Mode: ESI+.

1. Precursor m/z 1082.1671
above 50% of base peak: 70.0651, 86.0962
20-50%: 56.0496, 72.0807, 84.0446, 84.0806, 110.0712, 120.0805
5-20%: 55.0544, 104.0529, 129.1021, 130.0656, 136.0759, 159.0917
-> By mass alone: 159.0917 C10H11N2+, 136.0759 C8H10NO+, 130.0656 C9H8N+, 129.1021 C6H13N2O+, 120.0805 C8H10N+, 110.0712 C5H8N3+, 86.0962 C5H12N+, 84.0806 C5H10N+, 84.0446 C4H6NO+, 72.0807 C4H10N+, 70.0651 C4H8N+, 56.0496 C3H6N+, 55.0544 C4H7+. No formula scored well. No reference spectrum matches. Retention time: 5.6 min.

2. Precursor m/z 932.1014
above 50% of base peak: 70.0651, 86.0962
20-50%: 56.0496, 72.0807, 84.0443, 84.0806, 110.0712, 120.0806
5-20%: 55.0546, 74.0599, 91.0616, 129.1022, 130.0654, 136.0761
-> By mass alone: 136.0761 C8H10NO+, 130.0654 C9H8N+, 129.1022 C6H13N2O+, 120.0806 C8H10N+, 110.0712 C5H8N3+, 86.0962 C5H12N+, 84.0806 C5H10N+, 84.0443 C4H6NO+, 74.0599 C3H8NO+, 72.0807 C4H10N+, 70.0651 C4H8N+, 56.0496 C3H6N+, 55.0546 C4H7+. No formula scored well. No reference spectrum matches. Retention time: 5.6 min.

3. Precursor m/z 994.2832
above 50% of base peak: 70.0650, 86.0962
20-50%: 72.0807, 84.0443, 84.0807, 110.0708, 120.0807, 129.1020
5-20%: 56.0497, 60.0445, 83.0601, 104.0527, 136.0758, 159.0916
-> By mass alone: 159.0916 C10H11N2+, 136.0758 C8H10NO+, 129.1020 C6H13N2O+, 120.0807 C8H10N+, 110.0708 C5H8N3+, 86.0962 C5H12N+, 84.0807 C5H10N+, 84.0443 C4H6NO+, 83.0601 C4H7N2+, 72.0807 C4H10N+, 70.0650 C4H8N+, 60.0445 C2H6NO+, 56.0497 C3H6N+. No formula scored well. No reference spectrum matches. Retention time: 5.6 min.

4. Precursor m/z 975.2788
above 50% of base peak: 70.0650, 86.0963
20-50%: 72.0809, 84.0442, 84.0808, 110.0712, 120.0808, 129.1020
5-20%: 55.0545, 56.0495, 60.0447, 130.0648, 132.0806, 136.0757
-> By mass alone: 136.0757 C8H10NO+, 132.0806 C9H10N+, 130.0648 C9H8N+, 129.1020 C6H13N2O+, 120.0808 C8H10N+, 110.0712 C5H8N3+, 86.0963 C5H12N+, 84.0808 C5H10N+, 84.0442 C4H6NO+, 72.0809 C4H10N+, 70.0650 C4H8N+, 60.0447 C2H6NO+, 56.0495 C3H6N+, 55.0545 C4H7+. No formula scored well. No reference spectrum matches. Retention time: 5.7 min.

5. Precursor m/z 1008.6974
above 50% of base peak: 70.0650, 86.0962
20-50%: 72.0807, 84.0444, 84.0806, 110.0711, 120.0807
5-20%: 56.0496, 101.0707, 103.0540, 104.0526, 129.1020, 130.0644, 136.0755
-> By mass alone: 136.0755 C8H10NO+, 130.0644 C9H8N+, 129.1020 C6H13N2O+, 120.0807 C8H10N+, 110.0711 C5H8N3+, 103.0540 C8H7+, 101.0707 C4H9N2O+, 86.0962 C5H12N+, 84.0806 C5H10N+, 84.0444 C4H6NO+, 72.0807 C4H10N+, 70.0650 C4H8N+, 56.0496 C3H6N+. No formula scored well. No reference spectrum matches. Retention time: 5.7 min.

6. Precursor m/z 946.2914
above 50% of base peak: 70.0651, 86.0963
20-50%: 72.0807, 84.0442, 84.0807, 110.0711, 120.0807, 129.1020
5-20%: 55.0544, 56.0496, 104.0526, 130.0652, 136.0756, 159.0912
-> By mass alone: 159.0912 C10H11N2+, 136.0756 C8H10NO+, 130.0652 C9H8N+, 129.1020 C6H13N2O+, 120.0807 C8H10N+, 110.0711 C5H8N3+, 86.0963 C5H12N+, 84.0807 C5H10N+, 84.0442 C4H6NO+, 72.0807 C4H10N+, 70.0651 C4H8N+, 56.0496 C3H6N+, 55.0544 C4H7+. No formula scored well. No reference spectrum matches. Retention time: 5.7 min.

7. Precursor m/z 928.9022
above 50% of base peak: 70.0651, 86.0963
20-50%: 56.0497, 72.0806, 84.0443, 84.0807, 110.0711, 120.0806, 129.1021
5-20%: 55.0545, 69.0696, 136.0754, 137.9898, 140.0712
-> By mass alone: 136.0754 C8H10NO+, 129.1021 C6H13N2O+, 120.0806 C8H10N+, 110.0711 C5H8N3+, 86.0963 C5H12N+, 84.0807 C5H10N+, 84.0443 C4H6NO+, 72.0806 C4H10N+, 70.0651 C4H8N+, 69.0696 C5H9+, 56.0497 C3H6N+, 55.0545 C4H7+. No formula scored well. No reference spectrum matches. Retention time: 5.7 min.

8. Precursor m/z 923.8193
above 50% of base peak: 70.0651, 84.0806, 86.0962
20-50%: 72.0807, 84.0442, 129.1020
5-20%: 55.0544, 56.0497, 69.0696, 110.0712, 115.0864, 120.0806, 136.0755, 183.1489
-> By mass alone: 136.0755 C8H10NO+, 129.1020 C6H13N2O+, 120.0806 C8H10N+, 115.0864 C5H11N2O+, 110.0712 C5H8N3+, 86.0962 C5H12N+, 84.0806 C5H10N+, 84.0442 C4H6NO+, 72.0807 C4H10N+, 70.0651 C4H8N+, 69.0696 C5H9+, 56.0497 C3H6N+, 55.0544 C4H7+. No formula scored well. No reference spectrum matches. Retention time: 5.7 min.

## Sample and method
Organism or sample type: Mus musculus
Instrument: Q Exactive
Genotype: Baat knockout
Extract: 70% methanol
Material: kidney
Project: BAAT knockout mouse metabolome
MassIVE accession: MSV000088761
